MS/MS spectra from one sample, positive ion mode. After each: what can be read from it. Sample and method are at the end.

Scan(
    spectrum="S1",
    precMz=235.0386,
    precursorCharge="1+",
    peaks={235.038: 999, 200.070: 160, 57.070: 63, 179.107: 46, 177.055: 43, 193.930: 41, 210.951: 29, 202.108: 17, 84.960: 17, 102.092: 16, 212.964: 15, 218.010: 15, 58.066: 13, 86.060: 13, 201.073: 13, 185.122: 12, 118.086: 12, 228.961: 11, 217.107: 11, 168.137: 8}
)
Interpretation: Low-mass fragments fit 86.060 C4H8NO+, 58.066 C3H8N+, 57.070 C4H9+. No confident formula. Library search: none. Elutes at 97 s.

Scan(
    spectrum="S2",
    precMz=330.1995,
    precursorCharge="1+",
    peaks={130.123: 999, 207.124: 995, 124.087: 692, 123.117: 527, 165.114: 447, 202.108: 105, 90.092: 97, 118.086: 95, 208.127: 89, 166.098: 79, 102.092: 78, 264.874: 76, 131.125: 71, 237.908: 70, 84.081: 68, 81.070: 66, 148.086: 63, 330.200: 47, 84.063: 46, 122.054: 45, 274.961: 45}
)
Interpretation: Low-mass fragments fit 148.086 C8H10N3+, 123.117 C9H15+, 118.086 C5H12NO2+, 90.092 C4H12NO+, 84.081 C5H10N+, 81.070 C6H9+. No confident formula. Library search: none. Elutes at 109 s.

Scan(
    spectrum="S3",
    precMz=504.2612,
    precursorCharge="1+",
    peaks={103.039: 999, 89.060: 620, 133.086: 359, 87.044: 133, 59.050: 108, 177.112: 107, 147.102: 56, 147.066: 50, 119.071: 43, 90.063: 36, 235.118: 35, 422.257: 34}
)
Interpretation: Low-mass fragments fit 147.102 C7H15O3+, 103.039 C4H7O3+, 89.060 C4H9O2+, 87.044 C4H7O2+, 59.050 C3H7O+. Often a marker: 89.060 (polyethylene glycol unit); isomers are possible. Tentative formulas, best first: C27H38NO8+ (87% of fragment height); C24H42NO8S+ (90% of fragment height). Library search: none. Elutes at 122 s.

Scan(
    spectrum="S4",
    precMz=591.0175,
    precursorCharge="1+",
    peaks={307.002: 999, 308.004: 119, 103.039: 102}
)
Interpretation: Likely Sulfachloropyridazine, Nc1ccc(S(=O)(=O)Nc2ccc(Cl)nn2)cc1 (C10H9ClN4O2S, [2M+Na]+). Class: Benzene and substituted derivatives. This ion alone may not settle the call. Elutes at 130 s.
Peak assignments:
- 103.039 C4H7O3+

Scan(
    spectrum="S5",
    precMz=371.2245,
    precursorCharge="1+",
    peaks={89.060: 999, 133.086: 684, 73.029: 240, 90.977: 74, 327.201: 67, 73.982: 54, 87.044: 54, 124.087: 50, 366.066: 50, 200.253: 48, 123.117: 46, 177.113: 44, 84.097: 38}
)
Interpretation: Likely Octaethylene glycol, OCCOCCOCCOCCOCCOCCOCCOCCO (C16H34O9, [M+H]+). Class: Organooxygen compounds. Elutes at 145 s.
Structure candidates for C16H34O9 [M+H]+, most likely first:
- Octaethylene glycol, OCCOCCOCCOCCOCCOCCOCCOCCO, p=89%
- none of these, p=11%
Peak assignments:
- 327.201 C14H31O8+ (C2H4O lost)
- 177.113 C8H17O4+
- 133.086 C6H13O3+
- 123.117 C9H15+
- 89.060 C4H9O2+
- 87.044 C4H7O2+
- 73.029 C3H5O2+

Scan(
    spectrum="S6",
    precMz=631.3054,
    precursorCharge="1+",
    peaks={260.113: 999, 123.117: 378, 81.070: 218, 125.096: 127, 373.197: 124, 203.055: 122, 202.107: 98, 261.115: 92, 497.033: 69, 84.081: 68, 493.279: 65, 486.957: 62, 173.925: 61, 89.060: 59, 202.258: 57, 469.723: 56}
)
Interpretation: Low-mass fragments fit 123.117 C9H15+, 89.060 C4H9O2+, 84.081 C5H10N+, 81.070 C6H9+. No confident formula. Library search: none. Elutes at 156 s.

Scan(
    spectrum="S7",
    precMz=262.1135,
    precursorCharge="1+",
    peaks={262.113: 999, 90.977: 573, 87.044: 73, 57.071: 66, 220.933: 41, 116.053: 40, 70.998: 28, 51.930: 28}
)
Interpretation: Low-mass fragments fit 57.071 C4H9+. No confident formula. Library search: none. Elutes at 178 s.

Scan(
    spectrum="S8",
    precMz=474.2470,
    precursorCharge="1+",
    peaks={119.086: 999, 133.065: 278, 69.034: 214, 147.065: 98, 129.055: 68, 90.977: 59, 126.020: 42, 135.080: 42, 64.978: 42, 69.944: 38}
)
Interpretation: Tentative formulas, best first: C19H41NO10P+ (82% of fragment height). Assuming C19H41NO10P+: assigned ions: 147.065 C6H11O4+, 135.080 C9H11O+, 133.065 C9H9O+, 129.055 C6H9O3+, 119.086 C9H11+, 69.034 C4H5O+. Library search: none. Elutes at 201 s.

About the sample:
Instrument: Q Exactive
Sample: method: C18 reverse phase, positive ESI, Q Exactive; run type: blank
Tags: SEED, untargeted metabolomics, fecal
